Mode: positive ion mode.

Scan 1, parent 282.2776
> 50 %: [282.2787 [C18H36NO+ precursor]]
15–50 %: [247.2417 [C18H31+ loss of H2O + NH3]; 265.2524 [C18H33O+ loss of NH3]]
≤ 15 %: [95.0852 [C7H11+]; 97.1008 [C7H13+]; 100.0753 [C5H10NO+]; 109.1009 [C8H13+]; 111.1166 [C8H15+]; 114.0911 [C6H12NO+]; 121.1010 [C9H13+]; 125.0959 [C8H13O+]; 128.1068 [C7H14NO+]; 135.1167 [C10H15+]; 142.1226 [C8H16NO+]; 149.1324 [C11H17+]; 156.1382 [C9H18NO+]; 163.1480; 177.1636]
ID: Tentatively the lipid FA 18:1 amide (C18H35NO, [M+H]+). (p = 0.61). RT = 28.0 min

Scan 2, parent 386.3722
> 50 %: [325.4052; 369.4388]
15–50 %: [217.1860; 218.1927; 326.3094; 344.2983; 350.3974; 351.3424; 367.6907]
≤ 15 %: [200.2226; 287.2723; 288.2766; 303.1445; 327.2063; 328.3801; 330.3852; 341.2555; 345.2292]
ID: The ion is C22H48N3O2+. This scan alone may not settle the call. RT = 28.1 min

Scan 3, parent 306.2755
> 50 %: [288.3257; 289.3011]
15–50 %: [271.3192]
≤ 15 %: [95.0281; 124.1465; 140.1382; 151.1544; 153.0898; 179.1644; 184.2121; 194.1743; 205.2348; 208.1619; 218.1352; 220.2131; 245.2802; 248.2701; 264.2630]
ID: Tentative composition C18H37NNaO+. This ion alone may not settle the call. Much of the strong signal is not assigned to this ion. RT = 28.1 min

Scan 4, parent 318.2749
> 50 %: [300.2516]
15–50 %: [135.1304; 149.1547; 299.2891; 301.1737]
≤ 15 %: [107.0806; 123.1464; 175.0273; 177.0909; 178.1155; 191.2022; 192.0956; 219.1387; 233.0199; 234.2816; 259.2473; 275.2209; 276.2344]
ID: Tentative composition C19H37NNaO+. This ion alone may not settle the call. Much of the strong signal is not assigned to this ion. RT = 28.2 min

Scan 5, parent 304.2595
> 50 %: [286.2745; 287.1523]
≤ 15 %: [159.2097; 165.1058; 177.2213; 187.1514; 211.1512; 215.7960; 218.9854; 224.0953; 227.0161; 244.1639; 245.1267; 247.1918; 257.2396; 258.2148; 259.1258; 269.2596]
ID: Tentative composition C18H35NNaO+. This ion alone may not settle the call. Much of the strong signal is not assigned to this ion. RT = 28.3 min

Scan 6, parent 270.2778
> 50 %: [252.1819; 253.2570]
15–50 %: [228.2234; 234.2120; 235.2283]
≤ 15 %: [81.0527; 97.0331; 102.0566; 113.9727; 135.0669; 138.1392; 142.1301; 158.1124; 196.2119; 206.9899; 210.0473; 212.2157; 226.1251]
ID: Tentative composition C17H36NO+. Much of the strong signal is not assigned to this ion. RT = 28.4 min

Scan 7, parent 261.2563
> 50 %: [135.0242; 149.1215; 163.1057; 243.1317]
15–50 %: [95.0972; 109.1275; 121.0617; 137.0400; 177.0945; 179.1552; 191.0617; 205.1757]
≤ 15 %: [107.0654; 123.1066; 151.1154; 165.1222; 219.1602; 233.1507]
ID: The ion is C19H33+. This scan alone may not settle the call. Much of the strong signal is not assigned to this ion. RT = 28.4 min

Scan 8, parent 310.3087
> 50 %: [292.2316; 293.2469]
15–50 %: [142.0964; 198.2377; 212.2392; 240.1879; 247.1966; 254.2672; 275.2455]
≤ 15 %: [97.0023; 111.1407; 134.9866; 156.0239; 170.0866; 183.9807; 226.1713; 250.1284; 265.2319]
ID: Tentative composition C20H40NO+. Much of the strong signal is not assigned to this ion. RT = 28.5 min

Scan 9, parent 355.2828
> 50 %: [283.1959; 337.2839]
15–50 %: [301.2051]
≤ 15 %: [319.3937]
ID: The ion is C21H39O4+. This scan alone may not settle the call. Much of the strong signal is not assigned to this ion. RT = 28.5 min

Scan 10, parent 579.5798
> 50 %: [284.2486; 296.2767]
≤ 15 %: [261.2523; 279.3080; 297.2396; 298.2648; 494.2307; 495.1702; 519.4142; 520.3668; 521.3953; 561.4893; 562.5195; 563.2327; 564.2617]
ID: Tentative composition C37H75N2O2+. This scan alone may not settle the call. Much of the strong signal is not assigned to this ion. RT = 28.5 min

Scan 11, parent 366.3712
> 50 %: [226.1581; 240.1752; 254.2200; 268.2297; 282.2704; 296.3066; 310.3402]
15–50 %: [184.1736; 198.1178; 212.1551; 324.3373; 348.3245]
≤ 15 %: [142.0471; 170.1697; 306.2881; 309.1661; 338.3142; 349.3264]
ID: Tentative composition C24H48NO+. This scan alone may not settle the call. Much of the strong signal is not assigned to this ion. RT = 28.6 min

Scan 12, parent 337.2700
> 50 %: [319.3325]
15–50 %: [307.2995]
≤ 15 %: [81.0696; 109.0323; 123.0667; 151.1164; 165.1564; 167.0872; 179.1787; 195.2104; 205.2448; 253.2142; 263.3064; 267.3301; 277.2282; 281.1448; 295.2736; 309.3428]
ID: Tentative composition C19H38NaO3+. This ion alone may not settle the call. Much of the strong signal is not assigned to this ion. RT = 28.6 min

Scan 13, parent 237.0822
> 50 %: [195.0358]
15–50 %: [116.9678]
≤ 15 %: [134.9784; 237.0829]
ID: Probably not a sample metabolite as such: calcium adduct ion, CaC8H21O3S+. (p = 0.93). RT = 28.6 min

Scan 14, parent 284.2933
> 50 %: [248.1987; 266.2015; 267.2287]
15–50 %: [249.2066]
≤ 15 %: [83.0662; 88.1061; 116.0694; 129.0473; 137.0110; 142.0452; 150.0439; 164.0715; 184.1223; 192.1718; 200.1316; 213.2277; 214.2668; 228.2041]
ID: Tentative composition C18H38NO+. Much of the strong signal is not assigned to this ion. RT = 28.8 min

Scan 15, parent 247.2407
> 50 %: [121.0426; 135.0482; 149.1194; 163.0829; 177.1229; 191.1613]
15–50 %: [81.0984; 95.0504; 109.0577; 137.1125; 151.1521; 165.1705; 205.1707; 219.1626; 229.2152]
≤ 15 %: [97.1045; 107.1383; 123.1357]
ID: The ion is C18H31+. This scan alone may not settle the call. Much of the strong signal is not assigned to this ion. RT = 28.8 min

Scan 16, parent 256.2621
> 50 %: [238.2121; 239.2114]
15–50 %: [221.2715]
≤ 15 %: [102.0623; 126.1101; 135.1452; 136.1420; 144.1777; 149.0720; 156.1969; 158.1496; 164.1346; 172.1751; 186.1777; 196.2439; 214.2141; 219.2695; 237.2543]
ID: Tentative composition C16H34NO+. This scan alone may not settle the call. Much of the strong signal is not assigned to this ion. RT = 28.9 min

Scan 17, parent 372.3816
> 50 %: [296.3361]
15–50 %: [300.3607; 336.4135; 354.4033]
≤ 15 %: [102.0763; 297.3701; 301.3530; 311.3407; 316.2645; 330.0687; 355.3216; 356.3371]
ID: Tentative composition C23H50NO2+. This scan alone may not settle the call. RT = 28.9 min

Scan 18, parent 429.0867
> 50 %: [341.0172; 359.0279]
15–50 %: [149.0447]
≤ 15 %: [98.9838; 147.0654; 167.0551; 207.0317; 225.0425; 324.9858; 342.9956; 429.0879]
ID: Likely siloxane background ion. (p = 0.95). RT = 29.0 min

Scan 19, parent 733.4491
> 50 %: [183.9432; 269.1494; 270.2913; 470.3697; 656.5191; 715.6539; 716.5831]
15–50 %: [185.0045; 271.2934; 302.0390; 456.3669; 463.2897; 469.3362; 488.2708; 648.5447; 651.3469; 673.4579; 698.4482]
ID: Tentative composition C41H65O11+. This scan alone may not settle the call. Much of the strong signal is not assigned to this ion. RT = 29.1 min

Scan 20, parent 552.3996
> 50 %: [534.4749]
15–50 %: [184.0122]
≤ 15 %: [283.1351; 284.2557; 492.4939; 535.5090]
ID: Tentative composition C28H59NO7P+. Much of the strong signal is not assigned to this ion. RT = 29.1 min

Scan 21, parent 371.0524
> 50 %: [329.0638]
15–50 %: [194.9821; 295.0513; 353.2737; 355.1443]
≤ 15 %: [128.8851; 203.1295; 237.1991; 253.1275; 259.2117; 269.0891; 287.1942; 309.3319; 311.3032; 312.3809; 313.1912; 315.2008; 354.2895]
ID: Likely metal adduct ion. This scan alone may not settle the call. (p = 0.76). RT = 29.1 min

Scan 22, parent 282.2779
> 50 %: [282.2788 [C18H36NO+ precursor]]
15–50 %: [247.2419 [C18H31+ loss of H2O + NH3]; 265.2525 [C18H33O+ loss of NH3]]
≤ 15 %: [95.0852 [C7H11+]; 97.1009 [C7H13+]; 109.1010 [C8H13+]; 111.1166 [C8H15+]; 114.0912 [C6H12NO+]; 121.1011 [C9H13+]; 123.1167 [C9H15+]; 128.1069 [C7H14NO+]; 135.1168 [C10H15+]; 142.1227 [C8H16NO+]; 149.1325 [C11H17+]; 156.1383 [C9H18NO+]; 163.1481; 170.1539 [C10H20NO+]; 198.1853 [C12H24NO+ loss of C6H12]]
ID: Tentatively the lipid FA 18:1 amide (C18H35NO, [M+H]+). (p = 0.55). RT = 29.2 min

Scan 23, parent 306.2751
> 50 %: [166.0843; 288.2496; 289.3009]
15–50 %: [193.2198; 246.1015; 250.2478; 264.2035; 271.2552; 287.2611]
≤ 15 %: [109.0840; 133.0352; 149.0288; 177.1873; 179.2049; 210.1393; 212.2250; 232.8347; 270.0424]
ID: Tentative composition C18H37NNaO+. This ion alone may not settle the call. Much of the strong signal is not assigned to this ion. RT = 29.2 min

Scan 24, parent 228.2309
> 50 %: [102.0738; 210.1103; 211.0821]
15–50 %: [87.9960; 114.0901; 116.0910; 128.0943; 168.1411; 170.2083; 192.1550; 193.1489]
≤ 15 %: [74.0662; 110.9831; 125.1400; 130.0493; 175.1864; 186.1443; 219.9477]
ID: Tentative composition C14H30NO+. Much of the strong signal is not assigned to this ion. RT = 29.4 min

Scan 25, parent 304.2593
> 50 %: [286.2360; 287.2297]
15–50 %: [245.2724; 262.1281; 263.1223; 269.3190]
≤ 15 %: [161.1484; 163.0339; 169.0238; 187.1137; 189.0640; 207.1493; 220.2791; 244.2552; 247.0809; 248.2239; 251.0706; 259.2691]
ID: The ion is C18H35NNaO+. This ion alone may not settle the call. Much of the strong signal is not assigned to this ion. RT = 29.5 min

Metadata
Sample origin: Homo sapiens
Instrument: LTQ Orbitrap Velos
Preparation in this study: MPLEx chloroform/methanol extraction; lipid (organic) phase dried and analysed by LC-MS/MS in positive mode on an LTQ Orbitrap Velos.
This injection: treatment: MERS-CoV delta35 mutant infection; method: lipidomics, positive mode; material: Calu-3 2B4 cells; time: 7 hours
Study: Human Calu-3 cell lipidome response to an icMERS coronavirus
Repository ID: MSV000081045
